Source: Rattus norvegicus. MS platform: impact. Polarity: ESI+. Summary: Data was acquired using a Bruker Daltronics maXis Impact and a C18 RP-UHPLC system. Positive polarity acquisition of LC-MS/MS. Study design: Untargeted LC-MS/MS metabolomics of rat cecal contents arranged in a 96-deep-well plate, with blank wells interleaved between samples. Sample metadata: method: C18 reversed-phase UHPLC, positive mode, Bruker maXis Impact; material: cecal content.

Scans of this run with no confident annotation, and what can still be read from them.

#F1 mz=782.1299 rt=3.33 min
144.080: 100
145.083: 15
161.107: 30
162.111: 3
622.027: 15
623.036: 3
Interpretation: Low-mass fragments fit 161.107 C10H13N2+, 144.080 C10H10N+.

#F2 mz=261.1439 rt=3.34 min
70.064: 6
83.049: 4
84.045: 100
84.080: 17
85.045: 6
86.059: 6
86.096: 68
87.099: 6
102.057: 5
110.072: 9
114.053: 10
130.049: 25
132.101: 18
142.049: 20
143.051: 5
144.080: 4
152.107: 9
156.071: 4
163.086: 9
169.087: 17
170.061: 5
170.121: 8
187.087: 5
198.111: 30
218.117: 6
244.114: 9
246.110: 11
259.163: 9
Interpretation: [M+H]+ of C11H20N2O5; probably gamma-Glutamylleucine, CC(C)CC(NC(=O)CCC(N)C(=O)O)C(=O)O or a near isomer. Likely class: Carboxylic acids and derivatives. Confidence 0.89.
Peak formulas, by exact mass: 70.064 C4H8N+ | 83.049 C5H7O+ | 84.045 C4H6NO+ | 84.080 C5H10N+ | 86.059 C4H8NO+ | 86.096 C5H12N+ | 130.049 C5H8NO3+ | 132.101 C6H14NO2+ | 142.049 C6H8NO3+ | 144.080 C10H10N+ | 152.107 C9H14NO+ | 163.086 C9H11N2O+
Structure candidates for C11H20N2O5 [M+H]+, most likely first: gamma-Glutamylleucine, CC(C)CC(NC(=O)CCC(N)C(=O)O)C(=O)O, p=0.46 | gamma-Glu-Ile, CCC(C)C(NC(=O)CCC(N)C(=O)O)C(=O)O, p=0.05 | CC(C)CC(NC(CCC(N)=O)C(=O)O)C(=O)O, p=0.04 | Glu-Leu, CC(C)CC(NC(=O)C(N)CCC(=O)O)C(=O)O, p=0.03 | other, p=0.42

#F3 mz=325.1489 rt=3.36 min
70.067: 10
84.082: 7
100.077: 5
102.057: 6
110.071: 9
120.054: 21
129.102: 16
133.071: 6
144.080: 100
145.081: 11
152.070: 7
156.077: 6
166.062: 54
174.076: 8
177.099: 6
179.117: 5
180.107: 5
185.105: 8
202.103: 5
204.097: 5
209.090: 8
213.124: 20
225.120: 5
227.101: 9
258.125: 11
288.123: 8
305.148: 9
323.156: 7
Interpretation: Low-mass fragments fit 144.080 C10H10N+, 120.054 C6H6N3+, 110.071 C5H8N3+.

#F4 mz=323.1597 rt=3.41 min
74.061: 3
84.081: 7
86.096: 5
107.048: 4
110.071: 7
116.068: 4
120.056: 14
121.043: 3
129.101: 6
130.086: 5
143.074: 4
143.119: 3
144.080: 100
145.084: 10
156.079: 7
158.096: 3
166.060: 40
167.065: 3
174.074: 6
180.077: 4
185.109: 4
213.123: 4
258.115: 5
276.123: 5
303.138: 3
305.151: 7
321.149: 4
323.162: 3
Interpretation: Low-mass fragments fit 144.080 C10H10N+, 110.071 C5H8N3+, 86.096 C5H12N+, 84.081 C5H10N+.

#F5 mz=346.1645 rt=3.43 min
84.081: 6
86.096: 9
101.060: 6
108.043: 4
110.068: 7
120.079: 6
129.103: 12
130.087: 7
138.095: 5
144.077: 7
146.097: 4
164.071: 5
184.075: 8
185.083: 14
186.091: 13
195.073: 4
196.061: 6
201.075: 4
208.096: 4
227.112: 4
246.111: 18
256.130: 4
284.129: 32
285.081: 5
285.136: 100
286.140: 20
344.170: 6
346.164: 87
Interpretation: Low-mass fragments fit 129.103 C6H13N2O+, 101.060 C5H9O2+, 86.096 C5H12N+, 84.081 C5H10N+.

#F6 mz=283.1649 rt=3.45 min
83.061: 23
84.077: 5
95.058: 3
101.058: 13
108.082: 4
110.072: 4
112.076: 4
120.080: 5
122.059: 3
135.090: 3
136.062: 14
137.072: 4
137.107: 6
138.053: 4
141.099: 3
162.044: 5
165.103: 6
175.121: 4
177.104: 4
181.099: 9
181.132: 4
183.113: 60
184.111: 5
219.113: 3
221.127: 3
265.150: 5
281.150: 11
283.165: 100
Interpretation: Candidate ion formulas, none certain: C14H23N2O4+, score 0.34. Low-mass fragments fit 137.107 C8H13N2+, 135.090 C8H11N2+, 120.080 C8H10N+, 112.076 C6H10NO+, 83.061 C4H7N2+.

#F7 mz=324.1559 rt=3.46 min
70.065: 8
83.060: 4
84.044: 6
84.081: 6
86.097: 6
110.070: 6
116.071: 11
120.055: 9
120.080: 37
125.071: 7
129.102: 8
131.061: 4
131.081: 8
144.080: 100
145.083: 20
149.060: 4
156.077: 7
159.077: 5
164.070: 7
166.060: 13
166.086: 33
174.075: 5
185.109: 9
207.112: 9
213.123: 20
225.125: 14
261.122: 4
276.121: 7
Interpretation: Ion formula probably C15H22N3O5+. Confidence 0.69.
Peak formulas, by exact mass: 70.065 C4H8N+ | 83.060 C4H7N2+ | 84.044 C4H6NO+ | 84.081 C5H10N+ | 86.097 C5H12N+ | 110.070 C5H8N3+ | 116.071 C5H10NO2+ | 120.055 C6H6N3+ | 120.080 C8H10N+ | 125.071 C6H9N2O+ | 129.102 C6H13N2O+ | 131.081 C5H11N2O2+ | 144.080 C10H10N+ | 156.077 C6H10N3O2+ | 164.070 C9H10NO2+ | 166.060 C7H8N3O2+ | 166.086 C9H12NO2+ | 174.075 C7H12NO4+ | 207.112 C11H15N2O2+ | 213.123 C10H17N2O3+ | 225.125 C14H15N3+• | 261.122 C14H17N2O3+
Structure candidates for C15H21N3O5 [M+H]+, most likely first: Ala-Ser-Phe, CC(N)C(=O)NC(CO)C(=O)NC(Cc1ccccc1)C(=O)O, p=0.17 | other, p=0.83

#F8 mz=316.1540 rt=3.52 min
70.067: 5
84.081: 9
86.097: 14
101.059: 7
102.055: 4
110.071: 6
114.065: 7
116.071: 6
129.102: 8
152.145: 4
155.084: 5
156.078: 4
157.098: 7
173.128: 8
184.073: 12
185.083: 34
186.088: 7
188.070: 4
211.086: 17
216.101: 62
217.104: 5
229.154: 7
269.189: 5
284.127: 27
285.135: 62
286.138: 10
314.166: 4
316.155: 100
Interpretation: Candidate ion formulas, none certain: C18H22NO4+, score 0.88. If C18H22NO4+: assigned ions: 284.127 C17H18NO3+, 216.101 C13H14NO2+, 188.070 C11H10NO2+, 155.084 C12H11+, 116.071 C5H10NO2+, 102.055 C4H8NO2+, 101.059 C5H9O2+, 86.097 C5H12N+, 84.081 C5H10N+. Precursor loses CH4O to 284.127.

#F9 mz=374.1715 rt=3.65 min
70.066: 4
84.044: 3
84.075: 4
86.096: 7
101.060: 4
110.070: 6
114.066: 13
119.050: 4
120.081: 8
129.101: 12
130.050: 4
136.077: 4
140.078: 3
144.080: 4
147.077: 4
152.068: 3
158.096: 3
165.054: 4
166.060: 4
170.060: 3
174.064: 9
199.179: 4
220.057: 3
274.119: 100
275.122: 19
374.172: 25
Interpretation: Low-mass fragments fit 120.081 C8H10N+, 114.066 C4H8N3O+, 86.096 C5H12N+.

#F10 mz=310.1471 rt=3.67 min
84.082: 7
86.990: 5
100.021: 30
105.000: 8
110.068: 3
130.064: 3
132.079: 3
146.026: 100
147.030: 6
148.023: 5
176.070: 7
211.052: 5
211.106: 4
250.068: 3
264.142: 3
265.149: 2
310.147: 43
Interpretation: Ion formula probably C16H24NO3S+. A better scan would help confirm this. Confidence 0.73.
Peak formulas, by exact mass: 86.990 C3H3OS+ | 100.021 C4H6NS+ | 105.000 C3H5O2S+ | 146.026 C5H8NO2S+ | 176.070 C10H10NO2+ | 310.147 precursor
Structure candidates for C16H23NO3S [M+H]+, most likely first: CCC(C)(C)c1ccc(OCC2NC(C(=O)O)CS2)cc1, p=0.21 | Cc1ccc(C(C)(C)C)c(OCC2NC(C(=O)O)CS2)c1, p=0.04 | other, p=0.75

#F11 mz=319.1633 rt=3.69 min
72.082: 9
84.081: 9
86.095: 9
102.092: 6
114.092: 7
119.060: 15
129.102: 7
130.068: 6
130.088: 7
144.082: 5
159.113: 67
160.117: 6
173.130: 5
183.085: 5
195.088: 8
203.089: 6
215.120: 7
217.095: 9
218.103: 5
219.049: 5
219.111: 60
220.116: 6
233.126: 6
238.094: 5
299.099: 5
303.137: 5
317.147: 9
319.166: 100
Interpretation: Ion formula probably C17H23N2O4+. A better scan would help confirm this. Confidence 0.71.
Peak formulas, by exact mass: 84.081 C5H10N+ | 102.092 C5H12NO+ | 119.060 C7H7N2+ | 129.102 C6H13N2O+ | 159.113 C7H15N2O2+ | 195.088 C10H13NO3+• | 217.095 C12H13N2O2+ | 219.111 C12H15N2O2+ | 319.166 precursor

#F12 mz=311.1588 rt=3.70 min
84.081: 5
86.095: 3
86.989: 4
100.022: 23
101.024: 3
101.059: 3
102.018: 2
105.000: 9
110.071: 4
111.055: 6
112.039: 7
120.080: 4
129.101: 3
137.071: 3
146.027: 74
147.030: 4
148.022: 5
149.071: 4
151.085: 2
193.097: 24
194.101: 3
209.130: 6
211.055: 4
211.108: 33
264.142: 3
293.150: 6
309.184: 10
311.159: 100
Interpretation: Low-mass fragments fit 120.080 C8H10N+, 112.039 C5H6NO2+, 111.055 C5H7N2O+, 84.081 C5H10N+.

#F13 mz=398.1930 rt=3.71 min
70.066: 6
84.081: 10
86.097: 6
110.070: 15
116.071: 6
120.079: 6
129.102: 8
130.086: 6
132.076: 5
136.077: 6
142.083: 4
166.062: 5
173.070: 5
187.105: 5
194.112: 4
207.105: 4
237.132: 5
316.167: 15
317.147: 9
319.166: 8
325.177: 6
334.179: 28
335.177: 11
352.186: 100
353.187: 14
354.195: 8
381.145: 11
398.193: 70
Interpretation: Precursor loses CH2O2 to 352.186. Low-mass fragments fit 129.102 C6H13N2O+, 116.071 C5H10NO2+, 84.081 C5H10N+.

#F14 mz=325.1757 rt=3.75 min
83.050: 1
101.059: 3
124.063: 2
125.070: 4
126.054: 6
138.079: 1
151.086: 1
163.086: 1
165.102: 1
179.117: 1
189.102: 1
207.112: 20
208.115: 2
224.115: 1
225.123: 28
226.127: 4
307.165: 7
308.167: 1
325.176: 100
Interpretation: Ion formula probably C16H25N2O5+. A better scan would help confirm this. Confidence 0.71.
Peak formulas, by exact mass: 101.059 C5H9O2+ | 125.070 C6H9N2O+ | 126.054 C6H8NO2+ | 163.086 C9H11N2O+ | 189.102 C11H13N2O+ | 207.112 C11H15N2O2+ | 225.123 C11H17N2O3+ | 307.165 C16H23N2O4+ | 325.176 precursor

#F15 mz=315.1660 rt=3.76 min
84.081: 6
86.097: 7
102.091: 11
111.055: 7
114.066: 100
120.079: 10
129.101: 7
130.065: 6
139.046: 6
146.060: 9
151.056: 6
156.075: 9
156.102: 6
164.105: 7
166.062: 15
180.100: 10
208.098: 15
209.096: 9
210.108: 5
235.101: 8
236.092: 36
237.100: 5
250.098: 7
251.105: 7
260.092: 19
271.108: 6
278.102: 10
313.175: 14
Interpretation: Low-mass fragments fit 156.102 C8H14NO2+, 130.065 C9H8N+, 111.055 C5H7N2O+, 102.091 C5H12NO+, 86.097 C5H12N+, 84.081 C5H10N+.

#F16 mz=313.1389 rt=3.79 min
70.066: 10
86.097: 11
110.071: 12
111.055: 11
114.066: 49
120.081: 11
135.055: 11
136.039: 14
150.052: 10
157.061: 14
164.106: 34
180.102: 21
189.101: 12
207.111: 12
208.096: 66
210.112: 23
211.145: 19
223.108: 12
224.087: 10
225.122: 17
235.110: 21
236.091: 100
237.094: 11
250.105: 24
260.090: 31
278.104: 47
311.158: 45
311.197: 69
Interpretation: Low-mass fragments fit 114.066 C4H8N3O+, 111.055 C5H7N2O+, 86.097 C5H12N+.

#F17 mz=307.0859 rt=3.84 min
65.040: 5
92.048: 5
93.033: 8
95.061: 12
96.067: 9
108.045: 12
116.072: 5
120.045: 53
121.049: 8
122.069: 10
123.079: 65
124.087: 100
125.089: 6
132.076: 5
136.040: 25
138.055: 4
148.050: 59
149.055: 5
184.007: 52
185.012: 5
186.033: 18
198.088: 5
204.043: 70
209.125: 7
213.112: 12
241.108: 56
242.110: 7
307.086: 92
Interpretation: Likely Cc1cc(C)nc(NS(=O)(=O)c2ccc(NC=O)cc2)n1 (C13H14N4O3S, [M+H]+). Likely class: Benzene and substituted derivatives. Confidence 0.72.
Peak formulas, by exact mass: 92.048 C6H6N+ | 93.033 C6H5O+ | 95.061 C5H7N2+ | 108.045 C6H6NO+ | 120.045 C7H6NO+ (piece *c1ccc(NC=O)cc1) | 123.079 C6H9N3+• | 124.087 C6H10N3+ (piece *Nc1nc(C)cc(C)n1) | 132.076 C4H10N3O2+ | 136.040 C7H6NO2+ | 138.055 C7H8NO2+ | 148.050 C7H6N3O+ | 184.007 C7H6NO3S+ (piece *S(=O)(=O)c1ccc(NC=O)cc1) | 186.033 C6H8N3O2S+ (piece *S(=O)(=O)Nc1nc(C)cc(C)n1) | 198.088 C8H12N3O3+ | 204.043 C6H10N3O3S+ | 213.112 C12H13N4+ | 241.108 C13H13N4O+ | 307.086 precursor
Structure candidates for C13H14N4O3S [M+H]+, most likely first: Cc1cc(C)nc(NS(=O)(=O)c2ccc(NC=O)cc2)n1, p=0.72 | other, p=0.28

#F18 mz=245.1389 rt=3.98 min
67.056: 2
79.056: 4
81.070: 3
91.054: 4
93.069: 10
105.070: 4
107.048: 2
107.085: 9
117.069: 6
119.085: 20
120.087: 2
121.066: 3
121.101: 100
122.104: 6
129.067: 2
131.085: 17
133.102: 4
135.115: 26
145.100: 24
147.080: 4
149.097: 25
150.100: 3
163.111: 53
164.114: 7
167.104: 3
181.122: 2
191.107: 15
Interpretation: C12H21O5+; most likely C12H20O5 as [M+H]+. No structure assigned. Confidence 0.89.
Peak formulas, by exact mass: 93.069 C7H9+ | 105.070 C8H9+ | 107.085 C8H11+ | 117.069 C9H9+ | 119.085 C9H11+ | 121.101 C9H13+ | 131.085 C10H11+ | 145.100 C11H13+ | 147.080 C10H11O+ | 163.111 C11H15O+ | 191.107 C12H15O2+

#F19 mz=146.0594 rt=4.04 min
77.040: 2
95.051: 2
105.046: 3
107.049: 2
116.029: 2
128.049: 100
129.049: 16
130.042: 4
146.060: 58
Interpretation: Ion formula probably C9H8NO+. A better scan would help confirm this. Confidence 0.89.
Peak formulas, by exact mass: 128.049 C9H6N+ | 146.060 precursor
